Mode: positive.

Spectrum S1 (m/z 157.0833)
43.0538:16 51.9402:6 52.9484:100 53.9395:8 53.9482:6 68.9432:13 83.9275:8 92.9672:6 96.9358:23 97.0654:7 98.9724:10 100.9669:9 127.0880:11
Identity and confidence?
Likely inorganic or metal-containing ion.

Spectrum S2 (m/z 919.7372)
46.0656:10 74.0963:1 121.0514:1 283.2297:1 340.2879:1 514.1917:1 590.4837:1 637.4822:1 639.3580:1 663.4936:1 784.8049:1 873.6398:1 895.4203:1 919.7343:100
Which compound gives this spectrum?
Low-mass fragments fit 74.0963 C4H12N+, 46.0656 C2H8N+. No formula scored well. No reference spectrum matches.

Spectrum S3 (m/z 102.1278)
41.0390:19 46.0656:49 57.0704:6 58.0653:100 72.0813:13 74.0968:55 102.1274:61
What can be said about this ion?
Likely Triethylamine, CCN(CC)CC (C6H15N, [M+H]+). Class: Organonitrogen compounds.
Peak assignments: m/z 41.0390 C3H5+ (C3H11N lost); m/z 46.0656 C2H8N+ (C4H8 lost); m/z 57.0704 C4H9+ (C2H7N lost); m/z 58.0653 C3H8N+ (C3H8 lost); m/z 72.0813 C4H10N+ (C2H6 lost); m/z 74.0968 C4H12N+ (C2H4 lost); m/z 102.1274 C6H16N+ precursor
Structure candidates for C6H15N [M+H]+, most likely first: 0.80 Triethylamine, CCN(CC)CC; 0.20 other

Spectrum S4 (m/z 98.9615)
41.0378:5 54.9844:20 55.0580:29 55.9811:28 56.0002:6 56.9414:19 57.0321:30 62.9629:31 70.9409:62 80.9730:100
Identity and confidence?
Likely inorganic or metal-containing ion.

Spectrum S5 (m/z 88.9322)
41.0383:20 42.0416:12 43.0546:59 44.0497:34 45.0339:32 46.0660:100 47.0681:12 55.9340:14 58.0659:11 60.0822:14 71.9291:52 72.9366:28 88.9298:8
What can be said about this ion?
Probably not a sample metabolite as such: iron adduct ion, FeHO2+.

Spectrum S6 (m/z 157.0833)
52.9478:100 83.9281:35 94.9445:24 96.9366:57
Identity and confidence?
Likely inorganic or metal-containing ion.

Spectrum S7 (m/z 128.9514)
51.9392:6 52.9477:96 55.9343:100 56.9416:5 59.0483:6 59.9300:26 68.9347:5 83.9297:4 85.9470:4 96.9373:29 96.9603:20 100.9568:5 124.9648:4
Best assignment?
Likely inorganic or metal-containing ion.

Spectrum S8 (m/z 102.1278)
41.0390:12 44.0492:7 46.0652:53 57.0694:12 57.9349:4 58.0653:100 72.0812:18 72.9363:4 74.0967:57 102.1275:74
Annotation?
Likely Triethylamine, CCN(CC)CC (C6H15N, [M+H]+).
Peak assignments: m/z 41.0390 C3H5+ (C3H11N lost); m/z 44.0492 C2H6N+ (C4H10 lost); m/z 46.0652 C2H8N+ (C4H8 lost); m/z 57.0694 C4H9+ (C2H7N lost); m/z 58.0653 C3H8N+ (C3H8 lost); m/z 72.0812 C4H10N+ (C2H6 lost); m/z 74.0967 C4H12N+ (C2H4 lost); m/z 102.1275 C6H16N+ precursor
Structure candidates for C6H15N [M+H]+, most likely first: 0.80 Triethylamine, CCN(CC)CC; 0.20 other

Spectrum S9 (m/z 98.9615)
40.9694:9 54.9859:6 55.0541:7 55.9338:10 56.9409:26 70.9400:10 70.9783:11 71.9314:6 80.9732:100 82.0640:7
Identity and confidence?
Likely inorganic or metal-containing ion.

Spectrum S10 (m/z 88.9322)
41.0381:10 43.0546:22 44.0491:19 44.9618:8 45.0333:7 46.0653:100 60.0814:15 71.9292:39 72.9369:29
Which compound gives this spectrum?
Probably not a sample metabolite as such: iron adduct ion, FeHO2+.

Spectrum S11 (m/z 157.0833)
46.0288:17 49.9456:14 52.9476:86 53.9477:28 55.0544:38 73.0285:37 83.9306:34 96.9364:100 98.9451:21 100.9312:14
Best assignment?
No formula scored well. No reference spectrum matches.

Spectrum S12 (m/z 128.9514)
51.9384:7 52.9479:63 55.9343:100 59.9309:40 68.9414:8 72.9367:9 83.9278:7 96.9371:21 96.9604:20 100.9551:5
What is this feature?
Likely inorganic or metal-containing ion.

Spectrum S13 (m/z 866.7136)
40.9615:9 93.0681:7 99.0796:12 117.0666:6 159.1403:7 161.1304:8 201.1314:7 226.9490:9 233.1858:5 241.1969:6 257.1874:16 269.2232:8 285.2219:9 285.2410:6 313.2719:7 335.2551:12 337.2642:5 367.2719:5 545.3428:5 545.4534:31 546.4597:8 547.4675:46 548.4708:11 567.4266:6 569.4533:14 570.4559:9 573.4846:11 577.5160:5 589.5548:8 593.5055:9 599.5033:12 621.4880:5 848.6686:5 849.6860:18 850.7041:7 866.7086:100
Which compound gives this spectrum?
Mass differences fit NH3 to 849.6860. No formula scored well. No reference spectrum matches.

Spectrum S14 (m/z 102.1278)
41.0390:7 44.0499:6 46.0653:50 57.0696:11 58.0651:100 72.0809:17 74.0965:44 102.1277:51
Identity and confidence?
Likely Triethylamine, CCN(CC)CC (C6H15N, [M+H]+).
Peak assignments: m/z 41.0390 C3H5+ (C3H11N lost); m/z 44.0499 C2H6N+ (C4H10 lost); m/z 46.0653 C2H8N+ (C4H8 lost); m/z 57.0696 C4H9+ (C2H7N lost); m/z 58.0651 C3H8N+ (C3H8 lost); m/z 72.0809 C4H10N+ (C2H6 lost); m/z 74.0965 C4H12N+ (C2H4 lost); m/z 102.1277 C6H16N+ precursor
Structure candidates for C6H15N [M+H]+, most likely first: 0.80 Triethylamine, CCN(CC)CC; 0.20 other

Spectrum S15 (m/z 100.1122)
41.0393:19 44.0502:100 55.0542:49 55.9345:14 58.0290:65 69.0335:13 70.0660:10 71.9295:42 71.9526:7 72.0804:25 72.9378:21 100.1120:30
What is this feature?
Best ion formula, uncertain: C6H14N+. The call may need more than this one scan.
Peak assignments: m/z 41.0393 C3H5+ (C3H9N lost); m/z 44.0502 C2H6N+ (C4H8 lost); m/z 55.0542 C4H7+ (C2H7N lost); m/z 72.0804 C4H10N+ (C2H4 lost); m/z 100.1120 C6H14N+ precursor
Structure candidates for C6H13N [M+H]+, most likely first: 0.09 CC1CCCCN1; 0.05 Cyclohexylamine, NC1CCCCC1; 0.86 other

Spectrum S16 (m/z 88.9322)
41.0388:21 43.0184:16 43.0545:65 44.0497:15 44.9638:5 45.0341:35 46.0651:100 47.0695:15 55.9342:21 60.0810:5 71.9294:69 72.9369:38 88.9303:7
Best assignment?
Probably not a sample metabolite as such: iron adduct ion, FeHO2+.

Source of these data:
Source: Homo sapiens
MS platform: 6545 Q-TOF LC/MS
Title: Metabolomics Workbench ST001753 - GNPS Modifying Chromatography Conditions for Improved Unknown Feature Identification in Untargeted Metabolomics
